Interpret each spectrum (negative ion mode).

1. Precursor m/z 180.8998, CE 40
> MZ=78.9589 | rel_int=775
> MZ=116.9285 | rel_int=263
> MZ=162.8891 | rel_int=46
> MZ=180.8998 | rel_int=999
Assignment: Likely inorganic or metal-containing ion. Estimated probability 0.80. tR 544 s.

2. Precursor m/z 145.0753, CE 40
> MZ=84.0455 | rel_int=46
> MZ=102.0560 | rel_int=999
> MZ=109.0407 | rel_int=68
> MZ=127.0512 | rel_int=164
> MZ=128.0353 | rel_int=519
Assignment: Unassigned. The spectrum may be mixed. tR 545 s.

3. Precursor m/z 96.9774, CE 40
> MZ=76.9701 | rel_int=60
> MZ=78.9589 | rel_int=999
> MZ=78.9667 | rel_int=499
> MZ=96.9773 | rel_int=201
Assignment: Likely inorganic or metal-containing ion. Estimated probability 0.80. The spectrum may be mixed. tR 546 s.

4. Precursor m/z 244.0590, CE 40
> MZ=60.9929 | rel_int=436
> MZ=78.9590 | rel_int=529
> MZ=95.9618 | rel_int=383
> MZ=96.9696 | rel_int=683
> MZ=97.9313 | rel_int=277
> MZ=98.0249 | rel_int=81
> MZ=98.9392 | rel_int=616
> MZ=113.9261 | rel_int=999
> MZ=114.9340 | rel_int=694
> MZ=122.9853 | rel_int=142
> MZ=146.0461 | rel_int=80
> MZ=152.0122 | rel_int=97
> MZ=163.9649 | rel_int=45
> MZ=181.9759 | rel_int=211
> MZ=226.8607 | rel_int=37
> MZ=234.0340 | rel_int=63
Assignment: No confident match or formula. tR 548 s.

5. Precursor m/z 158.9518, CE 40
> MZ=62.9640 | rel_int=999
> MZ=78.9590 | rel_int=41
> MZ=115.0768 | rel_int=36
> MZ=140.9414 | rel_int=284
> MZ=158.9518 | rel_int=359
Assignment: Likely inorganic or metal-containing ion. Estimated probability 0.80. tR 548 s.

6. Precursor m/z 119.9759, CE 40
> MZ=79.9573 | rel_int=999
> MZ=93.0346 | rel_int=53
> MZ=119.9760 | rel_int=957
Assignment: C2H2NO3S-; most likely C2H3NO3S as [M-H]-. No structure assigned. Estimated probability 0.89. tR 548 s.

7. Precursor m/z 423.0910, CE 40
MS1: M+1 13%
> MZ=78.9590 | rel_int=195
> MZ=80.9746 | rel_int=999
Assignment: Tentative composition C12H24O14P-. A better scan would help confirm this. Estimated probability 0.85. tR 548 s.
Fragment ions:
m/z 80.9746 H2O3P-
m/z 78.9590 O3P-

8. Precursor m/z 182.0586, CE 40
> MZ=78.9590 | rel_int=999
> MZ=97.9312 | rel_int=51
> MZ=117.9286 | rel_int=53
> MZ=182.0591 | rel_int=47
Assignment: Likely inorganic or metal-containing ion. Estimated probability 0.80. tR 548 s.

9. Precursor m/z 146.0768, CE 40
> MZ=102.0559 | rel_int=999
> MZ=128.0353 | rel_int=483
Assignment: Unknown. The spectrum may be mixed. tR 549 s.

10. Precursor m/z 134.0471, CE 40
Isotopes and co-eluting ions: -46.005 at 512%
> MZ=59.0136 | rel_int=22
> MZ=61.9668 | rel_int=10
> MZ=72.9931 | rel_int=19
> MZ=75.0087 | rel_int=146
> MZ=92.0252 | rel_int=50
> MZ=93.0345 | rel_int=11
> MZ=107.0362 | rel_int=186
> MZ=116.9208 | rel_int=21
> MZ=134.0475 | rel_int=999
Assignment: Mass differences fit HCN to 107.0362. tR 549 s.

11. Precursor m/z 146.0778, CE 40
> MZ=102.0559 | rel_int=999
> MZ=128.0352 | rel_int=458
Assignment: Not annotated. The spectrum may be mixed. tR 549 s.

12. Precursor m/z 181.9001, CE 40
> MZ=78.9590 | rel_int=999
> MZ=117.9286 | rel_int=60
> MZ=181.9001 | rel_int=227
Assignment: Likely inorganic or metal-containing ion. Estimated probability 0.80. The spectrum may be mixed. tR 549 s.

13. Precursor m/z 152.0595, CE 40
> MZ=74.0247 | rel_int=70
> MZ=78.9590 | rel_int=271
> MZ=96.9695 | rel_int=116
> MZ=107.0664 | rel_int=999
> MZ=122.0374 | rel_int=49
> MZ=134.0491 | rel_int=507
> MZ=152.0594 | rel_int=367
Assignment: Mass differences fit H2O to 134.0491. tR 550 s.

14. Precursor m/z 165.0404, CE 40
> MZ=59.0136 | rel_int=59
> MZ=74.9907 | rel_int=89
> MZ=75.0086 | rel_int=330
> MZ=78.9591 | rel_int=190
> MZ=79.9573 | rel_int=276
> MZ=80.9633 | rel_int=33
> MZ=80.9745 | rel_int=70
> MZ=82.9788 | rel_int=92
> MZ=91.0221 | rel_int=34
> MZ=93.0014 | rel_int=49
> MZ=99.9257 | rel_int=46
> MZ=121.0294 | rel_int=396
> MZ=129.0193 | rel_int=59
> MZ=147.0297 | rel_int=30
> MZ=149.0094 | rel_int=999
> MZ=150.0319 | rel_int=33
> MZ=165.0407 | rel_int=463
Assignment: Tentatively Xylonic acid, O=C(O)C(O)C(O)C(O)CO (C5H10O6, [M-H]-). Likely class: Organooxygen compounds. Estimated probability 0.69. tR 551 s.
Fragment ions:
m/z 165.0407 precursor
m/z 149.0094 C4H5O6-
m/z 129.0193 C5H5O4-
m/z 75.0086 C2H3O3-
m/z 59.0136 C2H3O2-
Chance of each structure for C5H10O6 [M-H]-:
Xylonic acid, O=C(O)C(O)C(O)C(O)CO 0.69
not listed 0.31

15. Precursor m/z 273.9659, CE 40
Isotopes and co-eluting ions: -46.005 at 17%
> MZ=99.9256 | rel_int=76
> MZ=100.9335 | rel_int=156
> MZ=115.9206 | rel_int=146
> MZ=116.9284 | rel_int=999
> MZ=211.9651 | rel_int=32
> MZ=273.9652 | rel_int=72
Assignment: Likely inorganic or metal-containing ion. Estimated probability 0.80. tR 551 s.

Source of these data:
Instrument: Thermo Q Exactive HF-X Orbitrap
Run details: run type: pooled QC; method: data-dependent MS/MS, negative mode; chromatography: HILIC; SeQuant ZIC- pHILIC (150 x 2.1mm,5um); material: Brain
Study: Balancing brain metabolic states during sickness and recovery sleep
Repository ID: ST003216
